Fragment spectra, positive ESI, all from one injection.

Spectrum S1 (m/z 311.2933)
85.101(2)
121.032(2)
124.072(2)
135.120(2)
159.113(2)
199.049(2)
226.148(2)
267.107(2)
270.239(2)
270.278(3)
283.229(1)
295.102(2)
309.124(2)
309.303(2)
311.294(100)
Ion formula probably C20H39O2+. This scan alone may not settle the call. Retention time: 487 s.

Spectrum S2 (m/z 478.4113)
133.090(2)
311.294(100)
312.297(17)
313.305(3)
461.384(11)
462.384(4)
Losses from the precursor: NH3 to 461.384. Composition C26H56NO6+; not identified further. Some main peaks are unassigned, so the spectrum may be mixed. Retention time: 489 s.

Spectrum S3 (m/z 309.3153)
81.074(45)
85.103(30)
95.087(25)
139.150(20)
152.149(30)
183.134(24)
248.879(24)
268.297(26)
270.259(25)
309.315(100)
Composition C21H41O+; not identified further. This scan alone may not settle the call. Retention time: 486 s.

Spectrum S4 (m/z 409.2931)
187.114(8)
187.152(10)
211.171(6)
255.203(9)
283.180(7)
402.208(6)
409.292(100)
Ion formula probably C22H42NaO5+. This ion alone may not settle the call. Retention time: 480 s.

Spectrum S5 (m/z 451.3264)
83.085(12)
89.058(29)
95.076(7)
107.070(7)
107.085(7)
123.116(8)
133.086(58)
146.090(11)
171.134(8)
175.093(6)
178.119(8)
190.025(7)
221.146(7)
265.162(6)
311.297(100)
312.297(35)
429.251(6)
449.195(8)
Fragments with one fitting formula: 123.116 C9H15+, 107.070 C4H11O3+, 83.085 C6H11+. Formula: undetermined. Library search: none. Retention time: 476 s.

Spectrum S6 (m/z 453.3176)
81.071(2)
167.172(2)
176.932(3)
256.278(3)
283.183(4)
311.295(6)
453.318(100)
Ion formula probably C26H45O6+. This scan alone may not settle the call. Retention time: 482 s.

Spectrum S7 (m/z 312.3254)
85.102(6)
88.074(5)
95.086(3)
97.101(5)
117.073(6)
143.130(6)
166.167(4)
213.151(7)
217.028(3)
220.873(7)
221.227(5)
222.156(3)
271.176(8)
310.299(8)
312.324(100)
Composition C20H42NO+; not identified further. This scan alone may not settle the call. Retention time: 483 s.

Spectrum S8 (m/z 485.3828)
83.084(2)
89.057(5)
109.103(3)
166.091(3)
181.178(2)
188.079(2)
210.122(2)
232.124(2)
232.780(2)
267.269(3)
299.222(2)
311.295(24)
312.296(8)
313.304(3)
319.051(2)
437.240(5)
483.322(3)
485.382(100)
Composition C28H53O6+; not identified further. Retention time: 475 s.

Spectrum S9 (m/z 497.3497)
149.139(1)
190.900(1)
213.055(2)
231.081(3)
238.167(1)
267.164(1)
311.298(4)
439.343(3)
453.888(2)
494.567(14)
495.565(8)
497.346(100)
Ion formula probably C28H49O7+. This scan alone may not settle the call. Retention time: 482 s.

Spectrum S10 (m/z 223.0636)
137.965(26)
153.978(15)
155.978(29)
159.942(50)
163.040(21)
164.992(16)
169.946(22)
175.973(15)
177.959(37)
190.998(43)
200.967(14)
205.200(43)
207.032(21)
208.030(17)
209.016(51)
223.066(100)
Likely siloxane background ion. This scan alone may not settle the call. Retention time: 487 s.

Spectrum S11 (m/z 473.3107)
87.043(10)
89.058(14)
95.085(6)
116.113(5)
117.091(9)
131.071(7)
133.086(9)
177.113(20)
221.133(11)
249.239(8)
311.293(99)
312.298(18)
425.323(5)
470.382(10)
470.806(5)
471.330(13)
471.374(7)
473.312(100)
Ion formula probably C25H45O8+. This scan alone may not settle the call. Retention time: 476 s.

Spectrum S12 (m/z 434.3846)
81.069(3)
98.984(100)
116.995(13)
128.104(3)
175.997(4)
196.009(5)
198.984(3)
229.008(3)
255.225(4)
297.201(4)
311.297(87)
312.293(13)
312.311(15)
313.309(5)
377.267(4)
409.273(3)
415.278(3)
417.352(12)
Ion formula probably C24H52NO5+. This scan alone may not settle the call. Some main peaks are unassigned, so the spectrum may be mixed. Retention time: 491 s.

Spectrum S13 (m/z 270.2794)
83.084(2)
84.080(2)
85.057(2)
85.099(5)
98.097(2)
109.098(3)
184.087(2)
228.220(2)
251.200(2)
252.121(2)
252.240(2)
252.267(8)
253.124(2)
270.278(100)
Fragment formulas: 252.267 C17H34N+, 98.097 C6H12N+, 84.080 C5H10N+. Ion formula probably C17H36NO+. Retention time: 491 s.

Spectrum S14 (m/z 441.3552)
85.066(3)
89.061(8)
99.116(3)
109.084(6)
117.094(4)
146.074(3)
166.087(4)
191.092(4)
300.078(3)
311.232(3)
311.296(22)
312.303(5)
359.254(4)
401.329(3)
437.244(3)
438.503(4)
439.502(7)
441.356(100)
Ion formula probably C26H49O5+. This scan alone may not settle the call. Retention time: 477 s.

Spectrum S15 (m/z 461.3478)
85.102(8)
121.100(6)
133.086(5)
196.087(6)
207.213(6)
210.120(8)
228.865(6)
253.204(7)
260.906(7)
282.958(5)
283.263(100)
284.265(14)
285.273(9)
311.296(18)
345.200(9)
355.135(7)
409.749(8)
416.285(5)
Ion formula probably C25H49O7+. This scan alone may not settle the call. Retention time: 478 s.
Structure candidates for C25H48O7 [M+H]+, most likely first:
- CCCCCCCCCCCCCCCC(=O)OCCOCCOCCOCC(=O)OC (0.07)
- CCCCCCCCCCCCCCCC(=O)OCCOCCOCCOCCC(=O)O (0.06)
- none of these (0.87)

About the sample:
Organism or sample type: Homo sapiens
Mass spectrometer: maXis impact HD
Study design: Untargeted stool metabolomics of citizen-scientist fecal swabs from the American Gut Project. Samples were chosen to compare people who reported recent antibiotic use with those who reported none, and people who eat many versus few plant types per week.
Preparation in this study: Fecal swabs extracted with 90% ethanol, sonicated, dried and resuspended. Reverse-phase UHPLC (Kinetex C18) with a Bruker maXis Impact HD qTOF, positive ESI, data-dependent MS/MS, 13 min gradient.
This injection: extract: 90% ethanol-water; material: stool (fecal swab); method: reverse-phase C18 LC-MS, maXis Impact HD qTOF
Data set: American Gut Phase 1 - Metabolomics
